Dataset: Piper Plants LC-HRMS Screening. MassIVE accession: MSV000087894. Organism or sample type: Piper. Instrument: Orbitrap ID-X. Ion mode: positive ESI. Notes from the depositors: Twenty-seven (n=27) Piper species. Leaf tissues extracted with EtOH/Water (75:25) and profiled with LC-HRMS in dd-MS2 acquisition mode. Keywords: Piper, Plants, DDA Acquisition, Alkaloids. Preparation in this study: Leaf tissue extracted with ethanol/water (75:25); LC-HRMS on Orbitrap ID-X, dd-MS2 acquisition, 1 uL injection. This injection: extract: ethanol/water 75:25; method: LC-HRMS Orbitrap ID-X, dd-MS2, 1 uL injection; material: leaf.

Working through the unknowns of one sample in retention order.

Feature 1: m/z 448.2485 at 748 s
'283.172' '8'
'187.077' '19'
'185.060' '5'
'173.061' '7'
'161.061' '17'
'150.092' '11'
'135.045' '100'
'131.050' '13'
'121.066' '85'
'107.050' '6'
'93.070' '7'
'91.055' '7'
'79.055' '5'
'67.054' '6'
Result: Low-mass fragments fit 93.070 C7H9+, 91.055 C7H7+, 67.054 C5H7+.

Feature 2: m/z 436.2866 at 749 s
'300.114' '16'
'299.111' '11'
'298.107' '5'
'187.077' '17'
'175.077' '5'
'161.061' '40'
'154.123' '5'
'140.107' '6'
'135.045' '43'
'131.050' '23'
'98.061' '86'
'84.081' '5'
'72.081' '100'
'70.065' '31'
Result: Low-mass fragments fit 140.107 C8H14NO+, 98.061 C5H8NO+, 72.081 C4H10N+, 70.065 C4H8N+. Often a marker: 70.065 (proline immonium); isomers are possible.

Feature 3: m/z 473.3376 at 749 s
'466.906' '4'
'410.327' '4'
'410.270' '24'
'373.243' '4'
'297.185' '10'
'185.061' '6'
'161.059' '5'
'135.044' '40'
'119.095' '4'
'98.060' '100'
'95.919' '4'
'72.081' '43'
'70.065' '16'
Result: Ion formula probably C28H45N2O4+.
Peaks: m/z 70.065 C4H8N+ | m/z 72.081 C4H10N+ | m/z 98.060 C5H8NO+ | m/z 135.044 C8H7O2+ | m/z 161.059 C10H9O2+ | m/z 185.061 C12H9O2+ | m/z 297.185 C20H25O2+ | m/z 410.270 C26H36NO3+

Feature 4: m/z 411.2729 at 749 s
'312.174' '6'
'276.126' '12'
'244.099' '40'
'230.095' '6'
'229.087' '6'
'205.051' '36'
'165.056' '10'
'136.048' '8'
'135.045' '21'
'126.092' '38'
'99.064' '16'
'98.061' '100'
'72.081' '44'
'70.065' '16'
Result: Low-mass fragments fit 98.061 C5H8NO+, 72.081 C4H10N+, 70.065 C4H8N+. Often a marker: 70.065 (proline immonium); isomers are possible.

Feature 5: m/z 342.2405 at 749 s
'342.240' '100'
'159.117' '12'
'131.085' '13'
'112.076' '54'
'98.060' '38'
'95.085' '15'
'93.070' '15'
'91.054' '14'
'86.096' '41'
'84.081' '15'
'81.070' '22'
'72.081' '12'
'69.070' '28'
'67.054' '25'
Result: Tentatively the lipid FA 16:3;O amide of pyrrolidine (C20H33NO2, [M+Na]+). Another ion of the same compound would help confirm this.
Peaks: m/z 67.054 C5H7+ | m/z 69.070 C5H9+ | m/z 72.081 C4H10N+ | m/z 81.070 C6H9+ | m/z 84.081 C5H10N+ | m/z 86.096 C5H12N+ | m/z 91.054 C7H7+ | m/z 93.070 C7H9+ | m/z 95.085 C7H11+ | m/z 98.060 C5H8NO+ | m/z 112.076 C6H10NO+ | m/z 131.085 C10H11+ | m/z 159.117 C12H15+ | m/z 342.240 C20H33NNaO2+ (precursor)

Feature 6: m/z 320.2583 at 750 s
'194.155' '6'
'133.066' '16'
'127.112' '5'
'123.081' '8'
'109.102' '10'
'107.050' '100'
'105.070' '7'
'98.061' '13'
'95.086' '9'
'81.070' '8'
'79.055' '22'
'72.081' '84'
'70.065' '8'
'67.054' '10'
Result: Tentatively the lipid FA 16:3;O amide of pyrrolidine (C20H33NO2, [M+H]+).
Peaks: m/z 67.054 C5H7+ | m/z 70.065 C4H8N+ | m/z 72.081 C4H10N+ | m/z 79.055 C6H7+ | m/z 81.070 C6H9+ | m/z 95.086 C7H11+ | m/z 98.061 C5H8NO+ | m/z 105.070 C8H9+ | m/z 107.050 C7H7O+ | m/z 109.102 C8H13+ | m/z 123.081 C8H11O+ | m/z 127.112 C8H15O+ | m/z 133.066 C9H9O+

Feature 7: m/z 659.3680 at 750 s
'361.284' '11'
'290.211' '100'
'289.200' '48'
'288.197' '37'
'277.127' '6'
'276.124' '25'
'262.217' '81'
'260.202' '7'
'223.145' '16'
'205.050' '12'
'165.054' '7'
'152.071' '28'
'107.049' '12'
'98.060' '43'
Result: Tentative formulas, best first: C32H56N2O10P+, score 0.26. Low-mass fragments fit 152.071 C8H10NO2+, 107.049 C7H7O+, 98.060 C5H8NO+.

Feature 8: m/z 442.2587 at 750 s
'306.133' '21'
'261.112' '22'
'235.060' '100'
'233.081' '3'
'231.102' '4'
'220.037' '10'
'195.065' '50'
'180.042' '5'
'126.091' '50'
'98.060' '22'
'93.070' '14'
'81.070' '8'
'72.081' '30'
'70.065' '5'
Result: C26H36NO5+; most likely C26H35NO5 as [M+H]+. No structure assigned.
Peaks: m/z 70.065 C4H8N+ | m/z 72.081 C4H10N+ | m/z 81.070 C6H9+ | m/z 93.070 C7H9+ | m/z 98.060 C5H8NO+ | m/z 126.091 C7H12NO+ | m/z 195.065 C10H11O4+ | m/z 231.102 C14H15O3+ | m/z 235.060 C12H11O5+ | m/z 261.112 C15H17O4+ | m/z 306.133 C16H20NO5+
